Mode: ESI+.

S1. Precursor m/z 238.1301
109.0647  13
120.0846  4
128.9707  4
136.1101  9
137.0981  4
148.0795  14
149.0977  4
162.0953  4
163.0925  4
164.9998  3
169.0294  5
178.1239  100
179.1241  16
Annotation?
Candidate ion formulas, none certain: C10H24NOS2+, score 0.08. It comes off at 10.3 min.

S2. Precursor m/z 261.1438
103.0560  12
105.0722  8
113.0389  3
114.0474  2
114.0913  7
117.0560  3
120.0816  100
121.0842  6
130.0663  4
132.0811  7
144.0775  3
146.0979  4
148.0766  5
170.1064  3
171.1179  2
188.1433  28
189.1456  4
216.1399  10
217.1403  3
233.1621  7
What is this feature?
Candidate ion formulas, none certain: C15H21N2S+, score 0.16; C11H21N2O5+, score 0.15. It comes off at 9.3 min.

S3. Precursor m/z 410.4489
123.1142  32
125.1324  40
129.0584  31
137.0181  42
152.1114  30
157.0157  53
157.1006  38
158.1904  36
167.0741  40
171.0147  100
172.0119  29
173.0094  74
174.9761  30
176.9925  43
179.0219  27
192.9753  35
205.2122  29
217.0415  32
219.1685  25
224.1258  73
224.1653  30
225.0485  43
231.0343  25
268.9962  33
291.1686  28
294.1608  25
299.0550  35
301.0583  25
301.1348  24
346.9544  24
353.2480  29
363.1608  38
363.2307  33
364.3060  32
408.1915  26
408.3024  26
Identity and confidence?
By mass alone: 158.1904 C10H24N+, 125.1324 C9H17+. It comes off at 11.2 min.

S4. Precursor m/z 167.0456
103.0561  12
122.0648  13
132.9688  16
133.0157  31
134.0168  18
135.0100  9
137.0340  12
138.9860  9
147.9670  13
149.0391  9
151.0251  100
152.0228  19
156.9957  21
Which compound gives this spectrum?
Losses from the precursor: CH2O to 137.0340. Candidate ion formulas, none certain: C7H7N2O3+, score 0.65. Top candidate: [M+H]+ of C7H6N2O3. It comes off at 8.7 min.

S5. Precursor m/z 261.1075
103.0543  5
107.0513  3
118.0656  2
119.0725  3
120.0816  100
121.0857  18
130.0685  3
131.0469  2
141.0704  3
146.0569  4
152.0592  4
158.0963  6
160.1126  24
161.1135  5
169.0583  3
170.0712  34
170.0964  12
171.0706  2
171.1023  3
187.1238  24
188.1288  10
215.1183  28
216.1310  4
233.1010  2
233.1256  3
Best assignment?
Candidate ion formulas, none certain: C14H17N2OS+, score 0.26. It comes off at 8.5 min.

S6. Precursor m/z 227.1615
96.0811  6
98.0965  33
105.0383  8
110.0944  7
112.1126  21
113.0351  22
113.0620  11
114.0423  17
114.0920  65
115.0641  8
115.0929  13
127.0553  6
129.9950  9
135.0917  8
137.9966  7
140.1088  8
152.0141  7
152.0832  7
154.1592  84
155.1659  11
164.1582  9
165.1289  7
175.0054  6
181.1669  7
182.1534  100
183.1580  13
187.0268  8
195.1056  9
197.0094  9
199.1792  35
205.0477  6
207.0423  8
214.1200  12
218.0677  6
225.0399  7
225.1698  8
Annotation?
By mass alone: 154.1592 C10H20N+. It comes off at 9.4 min.

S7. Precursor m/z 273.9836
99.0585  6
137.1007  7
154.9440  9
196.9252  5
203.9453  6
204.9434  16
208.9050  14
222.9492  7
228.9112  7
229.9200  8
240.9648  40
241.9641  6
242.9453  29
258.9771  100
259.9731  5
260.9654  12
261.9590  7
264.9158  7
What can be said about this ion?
Likely inorganic or metal-containing ion. It comes off at 7.0 min.

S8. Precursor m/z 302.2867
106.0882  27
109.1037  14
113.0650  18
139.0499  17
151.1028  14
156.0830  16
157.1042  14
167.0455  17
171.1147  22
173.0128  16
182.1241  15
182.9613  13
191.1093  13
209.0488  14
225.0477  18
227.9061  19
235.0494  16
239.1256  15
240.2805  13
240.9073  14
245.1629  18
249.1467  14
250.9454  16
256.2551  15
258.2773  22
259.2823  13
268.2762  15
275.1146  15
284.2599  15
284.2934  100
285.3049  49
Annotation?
Losses from the precursor: HNCO to 259.2823. It comes off at 9.7 min.

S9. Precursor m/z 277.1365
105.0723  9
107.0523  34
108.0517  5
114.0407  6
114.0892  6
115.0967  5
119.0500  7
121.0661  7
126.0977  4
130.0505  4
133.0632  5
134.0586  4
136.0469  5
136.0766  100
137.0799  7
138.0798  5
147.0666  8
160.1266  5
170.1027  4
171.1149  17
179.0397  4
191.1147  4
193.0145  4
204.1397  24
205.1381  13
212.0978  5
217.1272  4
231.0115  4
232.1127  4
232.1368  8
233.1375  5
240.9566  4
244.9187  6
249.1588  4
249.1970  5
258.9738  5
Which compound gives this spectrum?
Candidate ion formulas, none certain: C15H21N2OS+, score 0.66. Top candidate: [M+H]+ of C15H20N2OS. Under C15H21N2OS+: peaks explained: 204.1397 C13H18NO+, 171.1149 C13H15+, 136.0766 C8H10NO+, 134.0586 C8H8NO+, 133.0632 C9H9O+, 121.0661 C8H9O+, 119.0500 C8H7O+, 107.0523 C4H11OS+, 105.0723 C5H13S+. It comes off at 8.6 min.

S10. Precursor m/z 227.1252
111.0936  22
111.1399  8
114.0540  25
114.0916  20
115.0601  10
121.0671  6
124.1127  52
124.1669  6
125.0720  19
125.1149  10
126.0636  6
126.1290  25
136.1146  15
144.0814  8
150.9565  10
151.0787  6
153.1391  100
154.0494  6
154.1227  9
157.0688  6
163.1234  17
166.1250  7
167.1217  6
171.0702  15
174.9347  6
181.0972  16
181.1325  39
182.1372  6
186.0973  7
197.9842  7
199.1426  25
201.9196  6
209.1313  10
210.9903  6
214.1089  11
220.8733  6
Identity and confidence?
By mass alone: 124.1127 C8H14N+. It comes off at 8.4 min.

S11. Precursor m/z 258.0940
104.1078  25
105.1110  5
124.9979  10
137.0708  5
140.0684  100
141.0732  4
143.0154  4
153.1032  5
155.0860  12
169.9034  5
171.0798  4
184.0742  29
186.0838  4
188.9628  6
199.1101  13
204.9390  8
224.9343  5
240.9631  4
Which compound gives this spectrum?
By mass alone: 155.0860 C12H11+, 104.1078 C5H14NO+. It comes off at 1.2 min.

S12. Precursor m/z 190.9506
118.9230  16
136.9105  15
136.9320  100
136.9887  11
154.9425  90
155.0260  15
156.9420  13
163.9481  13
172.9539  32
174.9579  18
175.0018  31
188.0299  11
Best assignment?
Likely inorganic or metal-containing ion. This scan alone may not settle the call. It comes off at 4.7 min.

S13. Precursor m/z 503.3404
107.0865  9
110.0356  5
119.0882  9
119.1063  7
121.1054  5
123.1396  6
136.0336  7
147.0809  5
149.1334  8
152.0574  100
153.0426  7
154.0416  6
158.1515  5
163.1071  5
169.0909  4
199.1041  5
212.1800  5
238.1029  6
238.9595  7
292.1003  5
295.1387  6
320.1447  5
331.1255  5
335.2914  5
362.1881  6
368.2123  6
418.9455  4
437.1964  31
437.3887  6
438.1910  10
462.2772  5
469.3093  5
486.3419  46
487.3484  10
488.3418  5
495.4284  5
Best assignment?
By mass alone: 149.1334 C11H17+, 119.1063 C6H15O2+, 107.0865 C8H11+. It comes off at 10.5 min.

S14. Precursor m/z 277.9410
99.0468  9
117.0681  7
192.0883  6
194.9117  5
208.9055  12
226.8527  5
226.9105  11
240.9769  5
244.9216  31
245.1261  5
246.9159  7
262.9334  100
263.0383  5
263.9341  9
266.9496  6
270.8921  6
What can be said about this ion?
Likely inorganic or metal-containing ion. This scan alone may not settle the call. It comes off at 4.0 min.

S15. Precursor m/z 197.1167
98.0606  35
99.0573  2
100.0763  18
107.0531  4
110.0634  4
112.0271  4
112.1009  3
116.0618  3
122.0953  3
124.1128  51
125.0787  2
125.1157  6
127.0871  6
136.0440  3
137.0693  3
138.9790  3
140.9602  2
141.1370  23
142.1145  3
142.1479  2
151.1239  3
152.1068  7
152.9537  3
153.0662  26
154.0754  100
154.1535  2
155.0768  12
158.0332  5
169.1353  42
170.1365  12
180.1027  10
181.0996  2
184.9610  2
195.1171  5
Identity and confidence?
By mass alone: 124.1128 C8H14N+. It comes off at 8.5 min.

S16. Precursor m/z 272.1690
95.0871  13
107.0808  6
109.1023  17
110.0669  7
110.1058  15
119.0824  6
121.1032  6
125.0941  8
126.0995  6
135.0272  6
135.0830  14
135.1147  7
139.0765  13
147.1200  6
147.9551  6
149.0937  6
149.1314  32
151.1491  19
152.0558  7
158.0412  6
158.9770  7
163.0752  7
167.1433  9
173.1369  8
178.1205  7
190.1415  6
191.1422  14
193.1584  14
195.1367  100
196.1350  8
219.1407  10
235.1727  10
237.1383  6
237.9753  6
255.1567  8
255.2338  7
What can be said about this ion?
Candidate ion formulas, none certain: C14H26NO2S+, score 0.66. Top candidate: [M+H]+ of C14H25NO2S. Under C14H26NO2S+: main product ions: 219.1407 C11H23O2S+, 196.1350 C11H18NO2+, 195.1367 C12H19O2+, 193.1584 C13H21O+, 191.1422 C13H19O+, 173.1369 C10H21S+, 167.1433 C11H19O+, 151.1491 C11H19+, 149.1314 C11H17+, 147.1200 C8H19S+, 139.0765 C8H11O2+, 135.0830 C6H15OS+, 135.0272 C8H7S+, 109.1023 C8H13+, 95.0871 C7H11+. It comes off at 10.3 min.

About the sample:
Source given for the study: Colostethus panamansis
Mass spectrometer: maXis
Extract: ethyl acetate
Medium: R2A broth
Setting: ventral skin
Title: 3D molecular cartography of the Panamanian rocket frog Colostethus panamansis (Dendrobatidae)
